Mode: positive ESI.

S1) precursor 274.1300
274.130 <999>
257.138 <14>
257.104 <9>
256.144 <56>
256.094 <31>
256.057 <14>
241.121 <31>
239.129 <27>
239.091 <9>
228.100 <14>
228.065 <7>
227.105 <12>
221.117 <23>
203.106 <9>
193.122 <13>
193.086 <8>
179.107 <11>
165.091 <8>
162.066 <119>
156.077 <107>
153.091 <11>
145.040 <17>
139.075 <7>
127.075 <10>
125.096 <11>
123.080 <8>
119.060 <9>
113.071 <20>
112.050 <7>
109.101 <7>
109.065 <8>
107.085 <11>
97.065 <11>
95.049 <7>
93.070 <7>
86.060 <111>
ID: Tentatively 6-anilino-4-morpholin-4-yl-1H-1,3,5-triazin-2-one, O=c1nc(N2CCOCC2)nc(Nc2ccccc2)[nH]1 (C13H15N5O2, [M+H]+). RT 4.7 min.
Candidates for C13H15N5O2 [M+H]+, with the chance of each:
6-anilino-4-morpholin-4-yl-1H-1,3,5-triazin-2-one, O=c1nc(N2CCOCC2)nc(Nc2ccccc2)[nH]1: 70%
other: 30%
Assigned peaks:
m/z 86.060 C4H8NO+ (C9H8N4O lost)
m/z 93.070 C7H9+ (C6H7N5O2 lost)
m/z 95.049 C6H7O+ (C7H9N5O lost)
m/z 97.065 C6H9O+ (C7H7N5O lost)
m/z 107.085 C8H11+ (C5H5N5O2 lost)
m/z 109.065 C7H9O+ (C6H7N5O lost)
m/z 109.101 C8H13+ (C5H3N5O2 lost)
m/z 112.050 C4H6N3O+ (C9H10N2O lost)
m/z 113.071 C5H9N2O+ (C8H7N3O lost)
m/z 119.060 C7H7N2+ (C6H9N3O2 lost)
m/z 123.080 C8H11O+ (C5H5N5O lost)
m/z 125.096 C8H13O+ (C5H3N5O lost)
m/z 127.075 C7H11O2+ (C6H5N5 lost)
m/z 139.075 C8H11O2+ (C5H5N5 lost)
m/z 145.040 C8H5N2O+ (C5H11N3O lost)
m/z 153.091 C9H13O2+ (C4H3N5 lost)
m/z 156.077 C6H10N3O2+ (C7H6N2 lost)
m/z 162.066 C8H8N3O+ (C5H8N2O lost)
m/z 165.091 C10H13O2+ (C3H3N5 lost)
m/z 228.100 C12H12N4O+•
m/z 257.104 C13H13N4O2+ (NH3 lost)
m/z 274.130 precursor

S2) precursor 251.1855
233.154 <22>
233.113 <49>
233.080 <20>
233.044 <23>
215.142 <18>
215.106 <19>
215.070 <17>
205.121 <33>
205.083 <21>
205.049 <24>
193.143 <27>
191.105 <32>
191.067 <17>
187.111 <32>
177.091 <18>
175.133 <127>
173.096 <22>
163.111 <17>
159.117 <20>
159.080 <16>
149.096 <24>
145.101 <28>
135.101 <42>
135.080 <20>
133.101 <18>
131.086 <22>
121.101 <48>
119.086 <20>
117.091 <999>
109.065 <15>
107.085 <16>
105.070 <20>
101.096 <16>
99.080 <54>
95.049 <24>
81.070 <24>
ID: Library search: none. Ranked ion formulas (unconfirmed): C12H27O5+, score 0.56. Top candidate: [M+H]+ of C12H26O5. Assuming C12H27O5+: peaks explained: 175.133 C9H19O3+, 135.101 C6H15O3+, 121.101 C9H13+, 117.091 C6H13O2+, 99.080 C6H11O+. RT 4.6 min.

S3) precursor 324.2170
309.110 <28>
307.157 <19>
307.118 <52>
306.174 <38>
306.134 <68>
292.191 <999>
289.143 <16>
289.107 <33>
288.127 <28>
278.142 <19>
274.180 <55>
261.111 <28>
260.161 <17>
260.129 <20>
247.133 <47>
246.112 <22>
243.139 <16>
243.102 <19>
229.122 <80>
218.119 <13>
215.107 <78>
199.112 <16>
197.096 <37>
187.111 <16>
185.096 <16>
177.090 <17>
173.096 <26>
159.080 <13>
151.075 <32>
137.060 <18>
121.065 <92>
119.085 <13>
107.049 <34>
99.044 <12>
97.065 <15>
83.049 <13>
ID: Best ion formula, uncertain: C18H30NO4+. RT 4.7 min.
Assigned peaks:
m/z 121.065 C8H9O+
m/z 229.122 C15H17O2+ (C3H13NO2 lost)
m/z 247.133 C15H19O3+ (C3H11NO lost)
m/z 274.180 C17H24NO2+ (CH6O2 lost)
m/z 292.191 C17H26NO3+ (CH4O lost)

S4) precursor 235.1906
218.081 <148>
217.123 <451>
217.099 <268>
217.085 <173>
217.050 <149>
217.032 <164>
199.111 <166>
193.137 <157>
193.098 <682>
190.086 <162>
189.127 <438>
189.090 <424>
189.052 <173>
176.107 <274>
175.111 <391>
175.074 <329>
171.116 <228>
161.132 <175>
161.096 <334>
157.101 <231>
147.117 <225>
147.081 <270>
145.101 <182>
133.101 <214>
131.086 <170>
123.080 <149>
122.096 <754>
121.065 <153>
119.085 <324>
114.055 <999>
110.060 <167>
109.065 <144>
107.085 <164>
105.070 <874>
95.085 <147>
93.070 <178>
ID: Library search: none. Formula: undetermined. Fragments with one fitting formula: 122.096 C8H12N+. RT 4.8 min.

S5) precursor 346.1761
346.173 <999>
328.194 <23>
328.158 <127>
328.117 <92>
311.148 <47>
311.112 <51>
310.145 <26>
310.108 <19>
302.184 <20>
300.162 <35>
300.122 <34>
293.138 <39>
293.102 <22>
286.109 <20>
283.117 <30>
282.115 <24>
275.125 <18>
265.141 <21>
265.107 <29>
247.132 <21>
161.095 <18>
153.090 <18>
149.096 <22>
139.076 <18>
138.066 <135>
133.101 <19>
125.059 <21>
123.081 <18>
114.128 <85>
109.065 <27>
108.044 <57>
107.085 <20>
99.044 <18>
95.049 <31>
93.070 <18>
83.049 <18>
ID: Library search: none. Formula: undetermined. Fragments with one fitting formula: 149.096 C10H13O+, 139.076 C8H11O2+, 138.066 C6H8N3O+, 133.101 C10H13+, 125.059 C7H9O2+, 123.081 C8H11O+, 114.128 C7H16N+, 109.065 C7H9O+, 108.044 C6H6NO+, 107.085 C8H11+, 99.044 C5H7O2+, 95.049 C6H7O+, 93.070 C7H9+, 83.049 C5H7O+. RT 4.7 min.

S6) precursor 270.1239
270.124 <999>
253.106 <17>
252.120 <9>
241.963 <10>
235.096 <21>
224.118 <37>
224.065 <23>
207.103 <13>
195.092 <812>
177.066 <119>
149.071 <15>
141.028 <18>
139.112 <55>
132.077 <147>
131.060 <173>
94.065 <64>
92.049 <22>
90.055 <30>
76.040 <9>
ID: Tentatively 2-(dianilinomethylideneamino)acetic acid, O=C(O)CN=C(Nc1ccccc1)Nc1ccccc1 (C15H15N3O2, [M+H]+). Likely class: Benzene and substituted derivatives. RT 4.5 min.
Candidates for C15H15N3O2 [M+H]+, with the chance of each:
2-(dianilinomethylideneamino)acetic acid, O=C(O)CN=C(Nc1ccccc1)Nc1ccccc1: 66%
other: 34%
Assigned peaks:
m/z 94.065 C6H8N+ (C9H8N2O2 lost)
m/z 131.060 C8H7N2+ (C7H9NO2 lost)
m/z 132.077 C4H10N3O2+ (C11H6 lost)
m/z 177.066 C9H9N2O2+ (C6H7N lost)
m/z 195.092 C13H11N2+ (C2H5NO2 lost)
m/z 224.118 C14H14N3+ (CH2O2 lost)
m/z 270.124 precursor

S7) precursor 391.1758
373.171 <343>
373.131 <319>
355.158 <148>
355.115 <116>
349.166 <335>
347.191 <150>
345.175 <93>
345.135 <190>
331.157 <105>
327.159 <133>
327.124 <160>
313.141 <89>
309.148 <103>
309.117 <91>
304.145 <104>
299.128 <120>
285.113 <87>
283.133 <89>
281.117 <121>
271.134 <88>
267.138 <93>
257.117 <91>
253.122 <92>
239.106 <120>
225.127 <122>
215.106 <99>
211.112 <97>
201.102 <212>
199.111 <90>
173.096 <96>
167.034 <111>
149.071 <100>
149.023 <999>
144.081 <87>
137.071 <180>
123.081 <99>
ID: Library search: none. Formula: undetermined. Neutral losses: C2H2O to 349.166, C2H6O to 345.135, CH2O2 + H2O to 327.159. Fragments with one fitting formula: 144.081 C10H10N+, 137.071 C7H9N2O+, 123.081 C8H11O+. RT 4.6 min.

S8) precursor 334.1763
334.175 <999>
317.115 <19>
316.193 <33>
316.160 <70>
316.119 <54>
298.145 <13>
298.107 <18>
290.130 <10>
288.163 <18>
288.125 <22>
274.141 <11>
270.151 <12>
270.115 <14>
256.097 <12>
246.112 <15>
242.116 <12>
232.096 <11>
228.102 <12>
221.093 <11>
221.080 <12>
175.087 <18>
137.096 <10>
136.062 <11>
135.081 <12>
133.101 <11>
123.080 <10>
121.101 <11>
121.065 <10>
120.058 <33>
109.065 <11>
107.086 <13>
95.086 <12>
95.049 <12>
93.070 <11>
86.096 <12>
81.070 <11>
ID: Best ion formula, uncertain: C17H24N3O4+. Another ion of the same compound would help confirm this. RT 4.5 min.

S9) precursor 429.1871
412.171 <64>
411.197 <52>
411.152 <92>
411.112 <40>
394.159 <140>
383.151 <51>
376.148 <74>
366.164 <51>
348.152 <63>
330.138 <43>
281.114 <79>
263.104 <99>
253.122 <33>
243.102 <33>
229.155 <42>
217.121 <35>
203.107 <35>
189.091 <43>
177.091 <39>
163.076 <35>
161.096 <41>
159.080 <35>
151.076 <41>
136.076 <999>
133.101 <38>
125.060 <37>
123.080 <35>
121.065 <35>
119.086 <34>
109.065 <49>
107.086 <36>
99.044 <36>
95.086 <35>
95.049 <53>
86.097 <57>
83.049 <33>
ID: Best ion formula, uncertain: C19H29N2O9+. Another ion of the same compound would help confirm this. RT 4.5 min.
Assigned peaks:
m/z 86.097 C5H12N+
m/z 95.049 C6H7O+
m/z 109.065 C7H9O+
m/z 136.076 C8H10NO+
m/z 151.076 C9H11O2+
m/z 161.096 C11H13O+
m/z 189.091 C12H13O2+
m/z 229.155 C11H21N2O3+

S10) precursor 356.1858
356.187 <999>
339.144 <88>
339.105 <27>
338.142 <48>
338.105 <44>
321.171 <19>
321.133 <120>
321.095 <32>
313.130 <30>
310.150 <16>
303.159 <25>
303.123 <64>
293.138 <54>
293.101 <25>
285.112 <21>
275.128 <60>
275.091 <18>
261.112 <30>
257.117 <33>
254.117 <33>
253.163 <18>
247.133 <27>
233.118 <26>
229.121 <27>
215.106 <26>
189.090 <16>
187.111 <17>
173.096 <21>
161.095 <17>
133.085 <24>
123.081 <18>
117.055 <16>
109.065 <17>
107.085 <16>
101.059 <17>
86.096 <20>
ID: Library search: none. Formula: undetermined. Fragments with one fitting formula: 173.096 C12H13O+, 123.081 C8H11O+, 117.055 C5H9O3+, 109.065 C7H9O+, 107.085 C8H11+, 101.059 C5H9O2+, 86.096 C5H12N+. RT 4.5 min.

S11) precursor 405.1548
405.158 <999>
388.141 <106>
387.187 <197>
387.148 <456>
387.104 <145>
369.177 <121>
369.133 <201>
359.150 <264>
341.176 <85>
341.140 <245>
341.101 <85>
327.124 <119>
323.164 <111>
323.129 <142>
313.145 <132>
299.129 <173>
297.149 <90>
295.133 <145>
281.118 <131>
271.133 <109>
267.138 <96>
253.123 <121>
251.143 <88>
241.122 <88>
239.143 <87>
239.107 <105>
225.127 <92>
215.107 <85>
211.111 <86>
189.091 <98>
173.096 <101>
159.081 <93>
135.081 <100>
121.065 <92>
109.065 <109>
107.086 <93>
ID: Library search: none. Formula: undetermined. Neutral losses: 2 H2O to 369.133, CH2O2 + H2O to 341.140. Fragments with one fitting formula: 135.081 C9H11O+, 121.065 C8H9O+, 109.065 C7H9O+, 107.086 C8H11+. RT 4.7 min.

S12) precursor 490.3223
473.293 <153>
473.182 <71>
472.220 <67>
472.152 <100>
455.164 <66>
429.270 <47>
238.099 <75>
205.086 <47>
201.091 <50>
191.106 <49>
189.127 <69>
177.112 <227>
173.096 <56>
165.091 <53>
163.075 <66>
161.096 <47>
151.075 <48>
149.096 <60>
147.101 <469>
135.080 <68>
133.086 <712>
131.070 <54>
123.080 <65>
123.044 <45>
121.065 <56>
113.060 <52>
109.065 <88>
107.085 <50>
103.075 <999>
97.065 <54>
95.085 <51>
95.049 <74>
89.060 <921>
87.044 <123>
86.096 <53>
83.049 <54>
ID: [M+NH4]+ of C21H44O11, probably COCCOCCOCCOCCOCCOCCOCCOCCOCCOCCO. Likely class: Organooxygen compounds. RT 4.7 min.
Candidates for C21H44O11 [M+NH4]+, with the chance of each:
COCCOCCOCCOCCOCCOCCOCCOCCOCCOCCO: 72%
other: 28%
Assigned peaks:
m/z 83.049 C5H7O+
m/z 87.044 C4H7O2+
m/z 89.060 C4H9O2+
m/z 95.049 C6H7O+
m/z 95.085 C7H11+
m/z 97.065 C6H9O+
m/z 103.075 C5H11O2+ from *CCOCCOC
m/z 107.085 C8H11+
m/z 109.065 C7H9O+
m/z 113.060 C6H9O2+
m/z 121.065 C8H9O+
m/z 123.044 C7H7O2+
m/z 123.080 C8H11O+
m/z 131.070 C6H11O3+
m/z 133.086 C6H13O3+
m/z 135.080 C9H11O+
m/z 147.101 C7H15O3+ from *CCOCCOCCOC
m/z 149.096 C10H13O+
m/z 151.075 C9H11O2+
m/z 161.096 C11H13O+
m/z 163.075 C10H11O2+
m/z 165.091 C10H13O2+
m/z 173.096 C12H13O+
m/z 177.112 C8H17O4+
m/z 189.127 C13H17O+
m/z 191.106 C12H15O2+
m/z 201.091 C13H13O2+
m/z 205.086 C12H13O3+
m/z 429.270 C19H41O10+ (C2H7NO lost)

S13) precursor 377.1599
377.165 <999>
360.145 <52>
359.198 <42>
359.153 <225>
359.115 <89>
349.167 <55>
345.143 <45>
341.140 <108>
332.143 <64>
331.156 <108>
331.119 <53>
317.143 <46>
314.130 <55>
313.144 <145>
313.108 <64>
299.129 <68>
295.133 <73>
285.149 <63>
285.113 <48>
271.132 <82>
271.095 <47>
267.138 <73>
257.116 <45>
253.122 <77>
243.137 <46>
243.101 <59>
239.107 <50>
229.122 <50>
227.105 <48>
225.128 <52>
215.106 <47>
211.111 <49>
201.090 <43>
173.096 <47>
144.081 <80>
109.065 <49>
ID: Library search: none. Formula: undetermined. Neutral losses: 2 H2O to 341.140, C2H6O to 331.119, CH2O2 + H2O to 313.144, C6H10O5 to 215.106. Fragments with one fitting formula: 144.081 C10H10N+, 109.065 C7H9O+. RT 4.7 min.

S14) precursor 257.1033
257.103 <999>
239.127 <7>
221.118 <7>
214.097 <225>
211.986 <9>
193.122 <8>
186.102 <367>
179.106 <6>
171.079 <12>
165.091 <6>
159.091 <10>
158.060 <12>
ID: [M+H]+ of C13H12N4O2, probably Lumiflavin, Cc1cc2nc3c(O)nc(=O)nc-3n(C)c2cc1C. Likely class: Pteridines and derivatives. RT 4.5 min.
Candidates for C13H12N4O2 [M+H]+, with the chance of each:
Lumiflavin, Cc1cc2nc3c(O)nc(=O)nc-3n(C)c2cc1C: 82%
other: 18%
Assigned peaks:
m/z 186.102 C11H12N3+ (C2HNO2 lost)
m/z 214.097 C12H12N3O+ (HNCO lost)
m/z 257.103 precursor

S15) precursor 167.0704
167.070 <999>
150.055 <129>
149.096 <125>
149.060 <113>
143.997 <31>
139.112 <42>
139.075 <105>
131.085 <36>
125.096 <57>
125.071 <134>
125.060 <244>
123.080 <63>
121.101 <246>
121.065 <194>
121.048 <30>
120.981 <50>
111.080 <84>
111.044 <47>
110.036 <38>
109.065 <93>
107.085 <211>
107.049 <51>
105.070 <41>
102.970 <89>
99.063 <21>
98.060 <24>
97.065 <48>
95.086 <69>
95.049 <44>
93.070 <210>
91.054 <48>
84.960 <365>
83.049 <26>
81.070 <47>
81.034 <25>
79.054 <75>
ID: C9H11O3+; most likely C9H10O3 as [M+H]+. No structure assigned. RT 4.7 min.
Candidates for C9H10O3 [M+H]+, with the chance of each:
3-phenyllactic acid, O=C(O)C(O)Cc1ccccc1: 6%
3-[5-(hydroxymethyl)furan-2-yl]-2-methylprop-2-enal, CC(C=O)=Cc1ccc(CO)o1: 4%
other: 90%
Assigned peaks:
m/z 79.054 C6H7+ (C3H4O3 lost)
m/z 81.034 C5H5O+ (C4H6O2 lost)
m/z 81.070 C6H9+ (C3H2O3 lost)
m/z 83.049 C5H7O+ (C4H4O2 lost)
m/z 91.054 C7H7+ (C2H4O3 lost)
m/z 93.070 C7H9+ (C2H2O3 lost)
m/z 95.049 C6H7O+ (C3H4O2 lost)
m/z 95.086 C7H11+ (C2O3 lost)
m/z 97.065 C6H9O+ (C3H2O2 lost)
m/z 105.070 C8H9+ (CH2O3 lost)
m/z 107.049 C7H7O+ (C2H4O2 lost)
m/z 109.065 C7H9O+ (C2H2O2 lost)
m/z 110.036 C6H6O2+•
m/z 111.044 C6H7O2+ (C3H4O lost)
m/z 111.080 C7H11O+ (C2O2 lost)
m/z 121.065 C8H9O+ (CH2O2 lost)
m/z 123.080 C8H11O+ (CO2 lost)
m/z 125.060 C7H9O2+ (C2H2O lost)
m/z 139.075 C8H11O2+ (CO lost)
m/z 149.060 C9H9O2+ (H2O lost)
m/z 167.070 precursor

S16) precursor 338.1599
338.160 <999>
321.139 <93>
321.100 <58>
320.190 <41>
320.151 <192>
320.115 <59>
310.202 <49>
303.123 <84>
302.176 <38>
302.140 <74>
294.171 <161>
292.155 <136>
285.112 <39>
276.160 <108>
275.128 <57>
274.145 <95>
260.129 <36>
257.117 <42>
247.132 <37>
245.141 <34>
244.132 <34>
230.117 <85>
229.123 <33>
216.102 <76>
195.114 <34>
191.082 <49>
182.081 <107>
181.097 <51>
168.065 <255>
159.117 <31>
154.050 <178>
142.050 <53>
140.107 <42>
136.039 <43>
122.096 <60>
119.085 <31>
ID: C17H24NO6+; most likely C17H23NO6 as [M+H]+. No structure assigned. RT 4.5 min.
Assigned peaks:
m/z 119.085 C9H11+
m/z 122.096 C8H12N+
m/z 136.039 C7H6NO2+
m/z 140.107 C8H14NO+ (C9H10O5 lost)
m/z 142.050 C6H8NO3+ (C11H16O3 lost)
m/z 154.050 C7H8NO3+ (C10H16O3 lost)
m/z 159.117 C12H15+ (C5H9NO6 lost)
m/z 168.065 C8H10NO3+ (C9H14O3 lost)
m/z 182.081 C9H12NO3+ (C8H12O3 lost)
m/z 216.102 C13H14NO2+ (C4H10O4 lost)
m/z 230.117 C14H16NO2+ (C3H8O4 lost)
m/z 244.132 C15H18NO2+ (C2H6O4 lost)
m/z 245.141 C15H19NO2+•
m/z 247.132 C15H19O3+ (C2H5NO3 lost)
m/z 257.117 C16H17O3+ (CH7NO3 lost)
m/z 260.129 C15H18NO3+ (C2H6O3 lost)
m/z 275.128 C16H19O4+ (CH5NO2 lost)
m/z 276.160 C16H22NO3+ (CH2O3 lost)
m/z 285.112 C17H17O4+ (2 H2O + NH3 lost)
m/z 292.155 C16H22NO4+ (CH2O2 lost)
m/z 294.171 C16H24NO4+ (CO2 lost)
m/z 303.123 C17H19O5+ (H2O + NH3 lost)
m/z 338.160 precursor

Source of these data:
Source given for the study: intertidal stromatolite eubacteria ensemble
Mass spectrometer: Q Exactive
Material: pool water (dissolved organic matter)
Method: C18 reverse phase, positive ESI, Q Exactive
Site: S2
Setting: stromatolite barrage pool
Data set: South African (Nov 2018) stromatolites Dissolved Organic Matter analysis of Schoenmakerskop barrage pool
